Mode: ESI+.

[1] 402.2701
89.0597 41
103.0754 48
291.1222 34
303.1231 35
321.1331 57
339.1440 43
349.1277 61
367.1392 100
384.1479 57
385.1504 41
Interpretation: C17H40NO9+; most likely C17H36O9 as [M+NH4]+. No structure assigned. Eluted at 257 s.

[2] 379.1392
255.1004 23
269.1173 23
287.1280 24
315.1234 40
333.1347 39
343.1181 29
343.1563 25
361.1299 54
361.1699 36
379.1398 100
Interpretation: The ion is C19H23O8+. (p = 0.98). Eluted at 261 s.
Peak assignments: 269.1173 C17H17O3+; 287.1280 C17H19O4+ (C2H4O4 lost); 315.1234 C18H19O5+ (CH2O2 + H2O lost); 343.1181 C19H19O6+ (2 H2O lost); 379.1398 precursor

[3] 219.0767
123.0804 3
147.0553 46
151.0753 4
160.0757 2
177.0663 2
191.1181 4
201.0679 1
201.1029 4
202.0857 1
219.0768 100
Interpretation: [M+H]+ of C11H10N2O3; a weak lead is O=C(O)CCn1cnc2ccccc2c1=O or something close to it. (p = 0.54). Eluted at 256 s.
Ranked candidates for C11H10N2O3 [M+H]+: O=C(O)CCn1cnc2ccccc2c1=O 13%; other 87%
Peak assignments: 147.0553 C8H7N2O+ (C3H4O2 lost); 151.0753 C9H11O2+ (C2N2O lost); 160.0757 C10H10NO+ (CHNO2 lost); 219.0768 precursor

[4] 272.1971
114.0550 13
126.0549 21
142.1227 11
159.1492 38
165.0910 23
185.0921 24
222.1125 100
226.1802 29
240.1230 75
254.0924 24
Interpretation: Best ion formula, uncertain: C13H26N3O3+. A better scan would help confirm this. Eluted at 252 s.

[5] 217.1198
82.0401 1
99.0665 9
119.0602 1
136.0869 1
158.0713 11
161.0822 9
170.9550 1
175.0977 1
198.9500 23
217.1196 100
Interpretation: The ion is C10H13N6+. (p = 0.99). Eluted at 273 s.
Peak assignments: 119.0602 C7H7N2+ (C3H6N4 lost); 158.0713 C9H8N3+ (CH5N3 lost); 161.0822 C8H9N4+ (C2H4N2 lost); 217.1196 precursor

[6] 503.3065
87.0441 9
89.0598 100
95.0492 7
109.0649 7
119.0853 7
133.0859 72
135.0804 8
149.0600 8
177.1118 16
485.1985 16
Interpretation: Likely undecaethylene glycol, OCCOCCOCCOCCOCCOCCOCCOCCOCCOCCOCCO (C22H46O12, [M+H]+). (p = 0.75). Eluted at 258 s.
Ranked candidates for C22H46O12 [M+H]+: undecaethylene glycol, OCCOCCOCCOCCOCCOCCOCCOCCOCCOCCOCCO 75%; other 25%
Peak assignments: 87.0441 C4H7O2+; 89.0598 C4H9O2+; 95.0492 C6H7O+; 109.0649 C7H9O+; 119.0853 C9H11+; 149.0600 C9H9O2+; 177.1118 C8H17O4+

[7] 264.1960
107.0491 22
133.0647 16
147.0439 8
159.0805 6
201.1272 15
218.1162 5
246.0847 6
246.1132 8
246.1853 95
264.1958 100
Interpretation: Likely Desvenlafaxine, CN(C)CC(c1ccc(O)cc1)C1(O)CCCCC1 (C16H25NO2, [M+H]+). (p = 0.74). Eluted at 261 s.
Ranked candidates for C16H25NO2 [M+H]+: Desvenlafaxine, CN(C)CC(c1ccc(O)cc1)C1(O)CCCCC1 74%; other 26%
Peak assignments: 107.0491 C7H7O+; 133.0647 C9H9O+; 201.1272 C14H17O+ (C2H9NO lost); 246.1853 C16H24NO+ (H2O lost); 264.1958 precursor

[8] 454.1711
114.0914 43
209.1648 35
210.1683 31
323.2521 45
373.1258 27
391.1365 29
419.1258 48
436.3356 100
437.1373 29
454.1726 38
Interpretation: By mass alone: 114.0914 C6H12NO+. Eluted at 264 s.

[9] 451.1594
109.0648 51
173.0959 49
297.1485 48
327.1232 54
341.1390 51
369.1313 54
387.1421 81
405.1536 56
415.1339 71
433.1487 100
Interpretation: Best ion formula, uncertain: C22H27O10+. (p = 0.60). Eluted at 265 s.
Peak assignments: 109.0648 C7H9O+; 173.0959 C12H13O+; 297.1485 C19H21O3+; 327.1232 C19H19O5+; 341.1390 C20H21O5+; 405.1536 C21H25O8+ (CH2O2 lost); 433.1487 C22H25O9+ (H2O lost)

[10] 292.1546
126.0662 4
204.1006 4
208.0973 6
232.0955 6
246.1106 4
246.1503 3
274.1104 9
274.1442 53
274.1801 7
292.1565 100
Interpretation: Candidate ion formulas, none certain: C16H22NO4+ 0.90. Top candidate: [M+H]+ of C16H21NO4. If C16H22NO4+: peaks explained: 274.1442 C16H20NO3+, 208.0973 C11H14NO3+. Neutral losses: H2O to 274.1442. Eluted at 242 s.

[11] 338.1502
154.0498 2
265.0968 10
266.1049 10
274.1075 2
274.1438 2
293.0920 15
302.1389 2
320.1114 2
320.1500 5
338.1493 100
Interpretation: Likely Zolpidem carboxylic acid, Cc1ccc2nc(-c3ccc(C(=O)O)cc3)c(CC(=O)N(C)C)n2c1 or a close isomer (C19H19N3O3, [M+H]+). Likely class: Azoles. (p = 0.90). Eluted at 250 s.
Ranked candidates for C19H19N3O3 [M+H]+: Zolpidem carboxylic acid, Cc1ccc2nc(-c3ccc(C(=O)O)cc3)c(CC(=O)N(C)C)n2c1 18%; Cc1ccc(-c2nc3ccc(C(=O)O)cn3c2CC(=O)N(C)C)cc1 15%; other 67%
Peak assignments: 154.0498 C7H8NO3+; 265.0968 C16H13N2O2+ (C3H7NO lost); 266.1049 C16H14N2O2+•; 293.0920 C17H13N2O3+ (C2H7N lost); 338.1493 precursor

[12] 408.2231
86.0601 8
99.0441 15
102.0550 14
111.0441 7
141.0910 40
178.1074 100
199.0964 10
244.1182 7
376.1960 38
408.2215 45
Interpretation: Best ion formula, uncertain: C18H34NO9+. (p = 0.59). Eluted at 260 s.
Peak assignments: 86.0601 C4H8NO+; 99.0441 C5H7O2+; 102.0550 C4H8NO2+; 111.0441 C6H7O2+; 141.0910 C8H13O2+; 178.1074 C7H16NO4+; 199.0964 C10H15O4+; 244.1182 C11H18NO5+; 376.1960 C17H30NO8+ (CH4O lost); 408.2215 precursor

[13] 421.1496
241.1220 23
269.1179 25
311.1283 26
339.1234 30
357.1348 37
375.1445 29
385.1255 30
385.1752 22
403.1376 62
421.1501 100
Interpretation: The ion is C21H25O9+. A better scan would help confirm this. (p = 0.90). Eluted at 252 s.
Peak assignments: 241.1220 C16H17O2+; 269.1179 C17H17O3+; 311.1283 C19H19O4+; 339.1234 C20H19O5+ (CH6O4 lost); 375.1445 C20H23O7+ (CH2O2 lost); 403.1376 C21H23O8+ (H2O lost); 421.1501 precursor

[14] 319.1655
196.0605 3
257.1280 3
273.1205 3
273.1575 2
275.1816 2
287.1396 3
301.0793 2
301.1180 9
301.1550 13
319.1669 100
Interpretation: C17H23N2O4+; most likely C17H22N2O4 as [M+H]+. No structure assigned. (p = 0.79). Eluted at 241 s.
Ranked candidates for C17H22N2O4 [M+H]+: CCc1c(Cc2[nH]c(C(=O)O)c(C)c2CC)[nH]c(C(=O)O)c1C 4%; CCCN(C)C(=O)c1onc(-c2ccc(OC)cc2)c1C(C)O 4%; CCN(CC)C(=O)c1onc(-c2ccc(OC)cc2)c1C(C)O 4%; other 88%
Peak assignments: 196.0605 C9H10NO4+; 257.1280 C15H17N2O2+ (C2H6O2 lost); 287.1396 C16H19N2O3+ (CH4O lost); 301.1550 C17H21N2O3+ (H2O lost); 319.1669 precursor

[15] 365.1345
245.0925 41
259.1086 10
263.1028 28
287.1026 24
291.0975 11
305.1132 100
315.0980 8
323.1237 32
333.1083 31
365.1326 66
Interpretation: C17H21N2O7+; most likely C17H20N2O7 as [M+H]+. No structure assigned. (p = 0.77). Eluted at 255 s.
Peak assignments: 245.0925 C13H13N2O3+; 259.1086 C14H15N2O3+; 263.1028 C13H15N2O4+; 287.1026 C15H15N2O4+ (C2H6O3 lost); 291.0975 C14H15N2O5+ (C3H6O2 lost); 305.1132 C15H17N2O5+ (C2H4O2 lost); 315.0980 C16H15N2O5+ (CH6O2 lost); 323.1237 C15H19N2O6+ (C2H2O lost); 333.1083 C16H17N2O6+ (CH4O lost); 365.1326 precursor

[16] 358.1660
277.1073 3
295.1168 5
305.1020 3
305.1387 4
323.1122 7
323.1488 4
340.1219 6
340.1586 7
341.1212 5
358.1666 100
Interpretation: Reads as metal adduct ion. (p = 0.54). Eluted at 253 s.

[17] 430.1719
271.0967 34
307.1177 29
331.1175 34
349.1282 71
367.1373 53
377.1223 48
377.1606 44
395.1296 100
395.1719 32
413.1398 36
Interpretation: C19H28NO10+; most likely C19H24O10 as [M+NH4]+. No structure assigned. (p = 0.93). Eluted at 264 s.
Peak assignments: 271.0967 C16H15O4+; 307.1177 C16H19O6+; 331.1175 C18H19O6+ (CH9NO4 lost); 349.1282 C18H21O7+ (CH7NO3 lost); 377.1223 C19H21O8+ (2 H2O + NH3 lost)

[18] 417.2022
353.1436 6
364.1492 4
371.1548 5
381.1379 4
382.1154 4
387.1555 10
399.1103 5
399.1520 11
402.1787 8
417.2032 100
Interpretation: No annotation. Eluted at 250 s.

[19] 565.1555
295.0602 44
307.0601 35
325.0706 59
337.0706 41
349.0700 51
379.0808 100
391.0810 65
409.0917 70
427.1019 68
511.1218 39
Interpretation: The ion is C26H29O14+. Eluted at 249 s.

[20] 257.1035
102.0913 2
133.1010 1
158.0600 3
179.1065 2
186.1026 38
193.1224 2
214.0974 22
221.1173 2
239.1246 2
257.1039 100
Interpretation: Likely Lumiflavin, Cc1cc2nc3c(O)nc(=O)nc-3n(C)c2cc1C (C13H12N4O2, [M+H]+). (p = 0.79). Eluted at 273 s.
Ranked candidates for C13H12N4O2 [M+H]+: Lumiflavin, Cc1cc2nc3c(O)nc(=O)nc-3n(C)c2cc1C 79%; other 21%
Peak assignments: 158.0600 C10H8NO+ (C3H5N3O lost); 186.1026 C11H12N3+ (C2HNO2 lost); 214.0974 C12H12N3O+ (HNCO lost); 257.1039 precursor

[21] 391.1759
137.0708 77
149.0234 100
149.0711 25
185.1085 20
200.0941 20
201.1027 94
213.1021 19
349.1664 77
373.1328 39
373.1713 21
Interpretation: Candidate ion formulas, none certain: C22H23N4O3+ 0.13. By mass alone: 137.0708 C7H9N2O+. Eluted at 276 s.

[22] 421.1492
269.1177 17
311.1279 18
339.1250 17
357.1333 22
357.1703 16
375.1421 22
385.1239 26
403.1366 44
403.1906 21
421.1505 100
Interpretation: The ion is C21H25O9+. (p = 0.92). Eluted at 276 s.
Peak assignments: 269.1177 C17H17O3+; 311.1279 C19H19O4+; 357.1333 C20H21O6+ (CH2O2 + H2O lost); 421.1505 precursor

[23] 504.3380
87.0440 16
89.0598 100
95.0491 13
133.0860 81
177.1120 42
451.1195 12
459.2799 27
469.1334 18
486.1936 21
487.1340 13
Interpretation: Best ion formula, uncertain: C22H50NO11+. (p = 0.58). Eluted at 246 s.
Ranked candidates for C22H46O11 [M+NH4]+: OCCOCCOCCOCCOCCCCOCCOCCOCCOCCOCCO 38%; other 62%
Peak assignments: 87.0440 C4H7O2+; 89.0598 C4H9O2+; 95.0491 C6H7O+; 177.1120 C8H17O4+; 459.2799 C20H43O11+ (C2H7N lost)

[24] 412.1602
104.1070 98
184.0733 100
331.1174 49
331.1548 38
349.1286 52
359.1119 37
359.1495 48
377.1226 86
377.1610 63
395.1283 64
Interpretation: Candidate ion formulas, none certain: C19H26NO9+ 0.45. Neutral losses: H2O + NH3 to 377.1226. By mass alone: 104.1070 C5H14NO+. Possible markers: 104.1070 (choline). Eluted at 251 s.

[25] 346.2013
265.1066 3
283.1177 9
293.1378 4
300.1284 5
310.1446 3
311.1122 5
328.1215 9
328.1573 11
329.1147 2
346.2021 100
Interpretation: Not annotated. Eluted at 245 s.

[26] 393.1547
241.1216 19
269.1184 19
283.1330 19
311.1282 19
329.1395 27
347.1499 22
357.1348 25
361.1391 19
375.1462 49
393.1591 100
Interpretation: Candidate ion formulas, none certain: C21H21N4O4+ 0.14. Neutral losses: CH2O2 to 347.1499, CH2O2 + H2O to 329.1395. Eluted at 263 s.

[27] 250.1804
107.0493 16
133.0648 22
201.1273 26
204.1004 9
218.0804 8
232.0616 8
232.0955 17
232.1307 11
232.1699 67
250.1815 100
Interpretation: [M+H]+ of C15H23NO2; best candidate, uncertain: N,O-Didesvenlafaxine, CNCC(c1ccc(O)cc1)C1(O)CCCCC1. (p = 0.57). Eluted at 253 s.
Ranked candidates for C15H23NO2 [M+H]+: N,O-Didesvenlafaxine, CNCC(c1ccc(O)cc1)C1(O)CCCCC1 57%; other 43%
Peak assignments: 107.0493 C7H7O+; 133.0648 C9H9O+; 201.1273 C14H17O+ (CH7NO lost); 232.1699 C15H22NO+ (H2O lost); 250.1815 precursor

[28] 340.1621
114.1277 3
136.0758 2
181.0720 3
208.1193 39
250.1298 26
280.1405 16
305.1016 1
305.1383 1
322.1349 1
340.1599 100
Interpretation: Neutral losses: C2H4O2 to 280.1405, C5H8O4 to 208.1193. By mass alone: 114.1277 C7H16N+. Eluted at 265 s.

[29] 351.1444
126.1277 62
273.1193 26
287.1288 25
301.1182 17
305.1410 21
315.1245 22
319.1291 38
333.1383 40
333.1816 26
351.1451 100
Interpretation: C18H23O7+; most likely C18H22O7 as [M+H]+. No structure assigned. Eluted at 254 s.

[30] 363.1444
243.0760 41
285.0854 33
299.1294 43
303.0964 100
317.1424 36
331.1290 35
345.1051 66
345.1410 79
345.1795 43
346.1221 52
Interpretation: No confident match or formula. Eluted at 260 s.

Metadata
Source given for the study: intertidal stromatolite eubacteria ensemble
Mass spectrometer: Q Exactive
Method: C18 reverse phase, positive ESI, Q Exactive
Setting: stromatolite barrage pool
Material: pool water (dissolved organic matter)
Site: S4
Extract: methanol (100%)
Study: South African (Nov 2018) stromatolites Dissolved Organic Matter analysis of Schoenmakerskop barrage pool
